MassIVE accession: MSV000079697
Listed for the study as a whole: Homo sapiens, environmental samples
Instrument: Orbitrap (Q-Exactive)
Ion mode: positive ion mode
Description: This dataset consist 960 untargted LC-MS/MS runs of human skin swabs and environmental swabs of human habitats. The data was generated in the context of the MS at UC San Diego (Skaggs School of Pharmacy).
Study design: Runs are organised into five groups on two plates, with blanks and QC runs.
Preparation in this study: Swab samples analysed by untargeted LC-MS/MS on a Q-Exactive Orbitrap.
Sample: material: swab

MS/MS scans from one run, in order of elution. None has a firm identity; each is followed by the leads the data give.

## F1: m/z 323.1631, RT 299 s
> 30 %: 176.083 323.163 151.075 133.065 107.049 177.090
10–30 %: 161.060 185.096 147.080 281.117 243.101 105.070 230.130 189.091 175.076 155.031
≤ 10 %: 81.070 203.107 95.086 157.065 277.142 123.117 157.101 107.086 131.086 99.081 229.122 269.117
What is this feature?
Precursor loses C3H6 to 281.117. Formula candidates: C21H23O3+ (86% of fragment height). Assuming C21H23O3+: fragments: 281.117 C18H17O3+, 269.117 C17H17O3+, 243.101 C15H15O3+, 229.122 C15H17O2+, 203.107 C13H15O2+, 189.091 C12H13O2+, 185.096 C13H13O+, 177.090 C11H13O2+, 175.076 C11H11O2+, 161.060 C10H9O2+, 157.101 C12H13+, 157.065 C11H9O+, 151.075 C9H11O2+, 147.080 C10H11O+, 133.065 C9H9O+, 131.086 C10H11+, 123.117 C9H15+, 107.086 C8H11+, 107.049 C7H7O+, 105.070 C8H9+, 99.081 C6H11O+, 95.086 C7H11+, 81.070 C6H9+. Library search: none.

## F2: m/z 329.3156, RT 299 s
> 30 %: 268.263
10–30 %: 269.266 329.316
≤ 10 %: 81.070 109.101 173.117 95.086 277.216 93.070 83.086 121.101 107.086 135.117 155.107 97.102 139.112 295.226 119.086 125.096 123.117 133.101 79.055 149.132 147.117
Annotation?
Tentatively N,N-dimethyl-3-(tetradecanoylamino)propan-1-amine oxide, CCCCCCCCCCCCCC(=O)NCCC[N+](C)(C)[O-] or a related isomer (C19H40N2O2, [M+H]+). Likely class: Fatty Acyls.
Annotated peaks: 329.316: C19H41N2O2+ (precursor); 268.263: C17H34NO+ (C2H7NO lost); 109.101: C8H13+; 95.086: C7H11+; 93.070: C7H9+; 83.086: C6H11+; 81.070: C6H9+
Chance of each structure for C19H40N2O2 [M+H]+: 0.69 N,N-dimethyl-3-(tetradecanoylamino)propan-1-amine oxide, CCCCCCCCCCCCCC(=O)NCCC[N+](C)(C)[O-]; 0.31 something else

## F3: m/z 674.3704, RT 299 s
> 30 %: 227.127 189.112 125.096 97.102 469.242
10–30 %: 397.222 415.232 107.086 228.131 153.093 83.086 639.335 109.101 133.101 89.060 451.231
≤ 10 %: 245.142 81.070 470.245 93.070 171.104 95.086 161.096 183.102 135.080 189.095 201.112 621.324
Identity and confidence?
Precursor loses H2O + NH3 to 639.335. Fragments with one fitting formula: 133.101 C10H13+, 109.101 C8H13+, 107.086 C8H11+, 97.102 C7H13+, 95.086 C7H11+, 93.070 C7H9+, 89.060 C4H9O2+, 83.086 C6H11+, 81.070 C6H9+. No formula scored well. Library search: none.

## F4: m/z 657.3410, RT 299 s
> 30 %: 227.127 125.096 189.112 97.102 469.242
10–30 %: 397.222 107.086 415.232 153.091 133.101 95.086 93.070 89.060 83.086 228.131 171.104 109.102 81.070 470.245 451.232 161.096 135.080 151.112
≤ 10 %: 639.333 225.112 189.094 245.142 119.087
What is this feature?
Fragments with one fitting formula: 133.101 C10H13+, 109.102 C8H13+, 107.086 C8H11+, 97.102 C7H13+, 95.086 C7H11+, 93.070 C7H9+, 89.060 C4H9O2+, 83.086 C6H11+, 81.070 C6H9+. Formula candidates: C32H53N2O10S+ (100% of fragment height). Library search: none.

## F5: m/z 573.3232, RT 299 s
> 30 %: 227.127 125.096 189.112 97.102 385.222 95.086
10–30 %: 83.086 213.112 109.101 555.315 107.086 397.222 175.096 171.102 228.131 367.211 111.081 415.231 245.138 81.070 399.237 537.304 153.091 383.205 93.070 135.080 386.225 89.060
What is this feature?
Precursor loses H2O to 555.315, 2 H2O to 537.304. Fragments with one fitting formula: 111.081 C7H11O+, 109.101 C8H13+, 107.086 C8H11+, 97.102 C7H13+, 95.086 C7H11+, 93.070 C7H9+, 89.060 C4H9O2+, 83.086 C6H11+, 81.070 C6H9+. Formula candidates: C27H50NaO11+ (96% of fragment height). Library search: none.

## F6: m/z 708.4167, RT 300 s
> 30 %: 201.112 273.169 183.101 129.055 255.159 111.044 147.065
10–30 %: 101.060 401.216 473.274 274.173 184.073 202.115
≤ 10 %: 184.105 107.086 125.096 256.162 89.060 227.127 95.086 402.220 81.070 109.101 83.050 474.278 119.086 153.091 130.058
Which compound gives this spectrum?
C34H62NO14+; most likely C34H58O14 as [M+NH4]+. No structure assigned.
Annotated peaks: 473.274: C24H41O9+; 401.216: C20H33O8+; 273.169: C14H25O5+; 255.159: C14H23O4+; 227.127: C12H19O4+; 201.112: C10H17O4+; 184.073: C9H12O4+•; 183.101: C10H15O3+; 153.091: C9H13O2+; 147.065: C6H11O4+; 129.055: C6H9O3+; 119.086: C9H11+; 111.044: C6H7O2+; 109.101: C8H13+; 107.086: C8H11+; 101.060: C5H9O2+; 95.086: C7H11+; 89.060: C4H9O2+; 83.050: C5H7O+; 81.070: C6H9+

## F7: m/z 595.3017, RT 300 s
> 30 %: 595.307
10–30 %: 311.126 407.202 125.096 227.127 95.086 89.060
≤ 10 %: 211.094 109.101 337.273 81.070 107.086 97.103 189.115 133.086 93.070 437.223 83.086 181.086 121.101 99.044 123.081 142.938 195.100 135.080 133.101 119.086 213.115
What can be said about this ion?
Fragments with one fitting formula: 133.101 C10H13+, 121.101 C9H13+, 119.086 C9H11+, 109.101 C8H13+, 107.086 C8H11+, 99.044 C5H7O2+, 95.086 C7H11+, 93.070 C7H9+, 89.060 C4H9O2+, 83.086 C6H11+, 81.070 C6H9+. No formula scored well. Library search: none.

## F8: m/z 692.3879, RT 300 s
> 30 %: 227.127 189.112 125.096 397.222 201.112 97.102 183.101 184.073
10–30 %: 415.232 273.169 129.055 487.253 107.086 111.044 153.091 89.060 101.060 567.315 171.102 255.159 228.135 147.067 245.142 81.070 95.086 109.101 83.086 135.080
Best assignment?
Fragments with one fitting formula: 111.044 C6H7O2+, 109.101 C8H13+, 107.086 C8H11+, 101.060 C5H9O2+, 97.102 C7H13+, 95.086 C7H11+, 89.060 C4H9O2+, 83.086 C6H11+, 81.070 C6H9+. Formula candidates: C33H58NO14+ (100% of fragment height). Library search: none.

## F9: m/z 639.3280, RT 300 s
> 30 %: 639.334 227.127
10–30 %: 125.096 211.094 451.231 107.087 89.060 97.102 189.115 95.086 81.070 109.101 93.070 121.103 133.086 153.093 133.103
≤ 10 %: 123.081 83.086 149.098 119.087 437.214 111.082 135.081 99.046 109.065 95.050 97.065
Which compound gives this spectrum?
Fragments with one fitting formula: 109.101 C8H13+, 109.065 C7H9O+, 97.102 C7H13+, 97.065 C6H9O+, 95.086 C7H11+, 95.050 C6H7O+, 93.070 C7H9+, 89.060 C4H9O2+, 83.086 C6H11+, 81.070 C6H9+. No formula scored well. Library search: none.

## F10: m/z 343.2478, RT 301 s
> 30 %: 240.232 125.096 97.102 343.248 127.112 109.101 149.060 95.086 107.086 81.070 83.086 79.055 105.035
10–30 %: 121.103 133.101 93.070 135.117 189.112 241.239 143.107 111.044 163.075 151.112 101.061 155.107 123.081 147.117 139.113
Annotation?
Composition C19H35O5+; not identified further. A better scan would help confirm this.
Annotated peaks: 343.248: C19H35O5+ (precursor); 189.112: C9H17O4+; 163.075: C10H11O2+; 155.107: C9H15O2+; 151.112: C10H15O+; 149.060: C9H9O2+; 147.117: C11H15+; 143.107: C8H15O2+; 135.117: C10H15+; 133.101: C10H13+; 127.112: C8H15O+; 111.044: C6H7O2+; 109.101: C8H13+; 107.086: C8H11+; 97.102: C7H13+; 95.086: C7H11+; 93.070: C7H9+; 83.086: C6H11+; 81.070: C6H9+; 79.055: C6H7+

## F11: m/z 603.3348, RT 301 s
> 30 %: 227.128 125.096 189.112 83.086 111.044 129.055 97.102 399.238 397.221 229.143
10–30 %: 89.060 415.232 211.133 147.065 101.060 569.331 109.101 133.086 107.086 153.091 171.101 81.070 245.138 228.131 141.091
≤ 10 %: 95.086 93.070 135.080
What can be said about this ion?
Ion formula probably C30H51O12+.
Annotated peaks: 415.232: C21H35O8+; 399.238: C21H35O7+; 397.221: C21H33O7+; 245.138: C12H21O5+; 229.143: C12H21O4+; 227.128: C12H19O4+; 211.133: C12H19O3+; 189.112: C9H17O4+; 171.101: C9H15O3+; 153.091: C9H13O2+; 147.065: C6H11O4+; 141.091: C8H13O2+; 133.086: C6H13O3+; 129.055: C6H9O3+; 111.044: C6H7O2+; 109.101: C8H13+; 107.086: C8H11+; 101.060: C5H9O2+; 97.102: C7H13+; 95.086: C7H11+; 93.070: C7H9+; 89.060: C4H9O2+; 83.086: C6H11+; 81.070: C6H9+

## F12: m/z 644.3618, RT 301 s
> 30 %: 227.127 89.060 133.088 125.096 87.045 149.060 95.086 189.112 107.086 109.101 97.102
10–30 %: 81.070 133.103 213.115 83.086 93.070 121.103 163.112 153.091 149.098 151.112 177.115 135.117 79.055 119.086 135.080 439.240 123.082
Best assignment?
Fragments with one fitting formula: 135.117 C10H15+, 119.086 C9H11+, 109.101 C8H13+, 107.086 C8H11+, 97.102 C7H13+, 95.086 C7H11+, 93.070 C7H9+, 89.060 C4H9O2+, 87.045 C4H7O2+, 83.086 C6H11+, 81.070 C6H9+, 79.055 C6H7+. No formula scored well. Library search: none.

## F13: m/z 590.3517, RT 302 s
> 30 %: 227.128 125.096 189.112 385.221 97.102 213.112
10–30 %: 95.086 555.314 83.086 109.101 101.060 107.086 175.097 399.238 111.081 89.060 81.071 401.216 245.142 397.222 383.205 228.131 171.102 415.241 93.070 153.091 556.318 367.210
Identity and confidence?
Ion formula probably C29H52NO11+. A better scan would help confirm this.
Annotated peaks: 401.216: C20H33O8+; 399.238: C21H35O7+; 397.222: C21H33O7+; 385.221: C20H33O7+; 367.210: C20H31O6+; 245.142: C15H19NO2+•; 227.128: C12H19O4+; 213.112: C11H17O4+; 189.112: C9H17O4+; 175.097: C8H15O4+; 171.102: C9H15O3+; 153.091: C9H13O2+; 111.081: C7H11O+; 109.101: C8H13+; 107.086: C8H11+; 101.060: C5H9O2+; 97.102: C7H13+; 95.086: C7H11+; 93.070: C7H9+; 89.060: C4H9O2+; 83.086: C6H11+; 81.071: C6H9+

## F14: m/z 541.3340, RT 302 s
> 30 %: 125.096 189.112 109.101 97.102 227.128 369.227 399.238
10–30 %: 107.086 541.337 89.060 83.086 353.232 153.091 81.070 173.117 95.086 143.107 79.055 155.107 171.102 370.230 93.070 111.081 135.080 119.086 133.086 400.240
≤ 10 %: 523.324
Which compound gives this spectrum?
Ion formula probably C27H50NaO9+. This spectrum alone may not be enough to confirm it.
Annotated peaks: 541.337: C27H50NaO9+ (precursor); 523.324: C27H48NaO8+ (H2O lost); 227.128: C12H19O4+; 189.112: C9H17O4+; 173.117: C9H17O3+; 171.102: C9H15O3+; 155.107: C9H15O2+; 153.091: C9H13O2+; 143.107: C8H15O2+; 133.086: C6H13O3+; 119.086: C9H11+; 111.081: C7H11O+; 109.101: C8H13+; 107.086: C8H11+; 97.102: C7H13+; 95.086: C7H11+; 93.070: C7H9+; 89.060: C4H9O2+; 83.086: C6H11+; 81.070: C6H9+; 79.055: C6H7+
Chance of each structure for C27H50O9 [M+Na]+: 0.08 CCCCCCCCC(CC(=O)O)OC(=O)CC(CCCCCCC)OC1OC(C)C(O)C(O)C1O (in silico); 0.03 CCCCCCCC(CC(=O)OC)OC(=O)CC(CCCCCCC)OC1OC(C)C(O)C(O)C1O (in silico); 0.89 something else

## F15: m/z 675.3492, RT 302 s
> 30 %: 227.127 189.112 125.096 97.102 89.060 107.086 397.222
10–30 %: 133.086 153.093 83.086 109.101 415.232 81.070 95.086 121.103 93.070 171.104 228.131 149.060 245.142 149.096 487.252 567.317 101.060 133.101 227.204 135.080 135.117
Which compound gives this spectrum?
Ion formula probably C31H57NaO12P+. This ion alone may not settle the call.
Annotated peaks: 227.127: C12H19O4+; 189.112: C9H17O4+; 149.096: C10H13O+; 149.060: C9H9O2+; 135.117: C10H15+; 133.101: C10H13+; 133.086: C6H13O3+; 109.101: C8H13+; 107.086: C8H11+; 101.060: C5H9O2+; 97.102: C7H13+; 95.086: C7H11+; 93.070: C7H9+; 89.060: C4H9O2+; 83.086: C6H11+; 81.070: C6H9+

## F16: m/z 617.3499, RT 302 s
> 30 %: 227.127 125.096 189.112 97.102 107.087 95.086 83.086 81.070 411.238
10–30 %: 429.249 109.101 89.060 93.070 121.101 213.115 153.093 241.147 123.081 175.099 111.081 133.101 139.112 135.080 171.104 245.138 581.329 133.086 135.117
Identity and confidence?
Ion formula probably C31H53O12+.
Annotated peaks: 429.249: C22H37O8+; 411.238: C22H35O7+; 245.138: C12H21O5+; 227.127: C12H19O4+; 189.112: C9H17O4+; 139.112: C9H15O+; 135.117: C10H15+; 133.101: C10H13+; 133.086: C6H13O3+; 121.101: C9H13+; 111.081: C7H11O+; 109.101: C8H13+; 97.102: C7H13+; 95.086: C7H11+; 93.070: C7H9+; 89.060: C4H9O2+; 83.086: C6H11+; 81.070: C6H9+

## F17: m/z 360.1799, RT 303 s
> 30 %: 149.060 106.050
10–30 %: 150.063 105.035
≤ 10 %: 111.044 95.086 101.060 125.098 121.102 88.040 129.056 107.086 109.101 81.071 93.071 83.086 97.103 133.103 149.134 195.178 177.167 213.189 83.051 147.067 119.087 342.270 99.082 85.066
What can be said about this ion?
Ion formula probably C20H26NO5+. A better scan would help confirm this.
Annotated peaks: 149.060: C9H9O2+; 121.102: C9H13+; 111.044: C6H7O2+; 109.101: C8H13+; 107.086: C8H11+; 101.060: C5H9O2+; 95.086: C7H11+; 81.071: C6H9+

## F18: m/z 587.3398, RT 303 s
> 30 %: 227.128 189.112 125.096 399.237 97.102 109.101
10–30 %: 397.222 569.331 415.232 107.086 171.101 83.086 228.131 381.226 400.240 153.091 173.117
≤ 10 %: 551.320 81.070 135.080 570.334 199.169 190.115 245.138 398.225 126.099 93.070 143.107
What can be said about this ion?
Ion formula probably C30H51O11+.
Annotated peaks: 569.331: C30H49O10+ (H2O lost); 551.320: C30H47O9+ (2 H2O lost); 415.232: C21H35O8+; 399.237: C21H35O7+; 397.222: C21H33O7+; 381.226: C21H33O6+; 245.138: C12H21O5+; 227.128: C12H19O4+; 199.169: C12H23O2+; 189.112: C9H17O4+; 173.117: C9H17O3+; 171.101: C9H15O3+; 153.091: C9H13O2+; 143.107: C8H15O2+; 109.101: C8H13+; 107.086: C8H11+; 97.102: C7H13+; 93.070: C7H9+; 83.086: C6H11+; 81.070: C6H9+

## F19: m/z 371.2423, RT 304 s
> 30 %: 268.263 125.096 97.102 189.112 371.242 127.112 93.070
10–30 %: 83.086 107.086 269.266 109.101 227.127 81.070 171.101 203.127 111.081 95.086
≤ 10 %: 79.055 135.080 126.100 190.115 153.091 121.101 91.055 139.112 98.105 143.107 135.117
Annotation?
C20H35O6+; most likely C20H34O6 as [M+H]+. No structure assigned.
Annotated peaks: 371.242: C20H35O6+ (precursor); 227.127: C12H19O4+; 203.127: C10H19O4+; 189.112: C9H17O4+; 171.101: C9H15O3+; 153.091: C9H13O2+; 143.107: C8H15O2+; 139.112: C9H15O+; 135.117: C10H15+; 127.112: C8H15O+; 121.101: C9H13+; 111.081: C7H11O+; 109.101: C8H13+; 107.086: C8H11+; 97.102: C7H13+; 95.086: C7H11+; 93.070: C7H9+; 91.055: C7H7+; 83.086: C6H11+; 81.070: C6H9+; 79.055: C6H7+
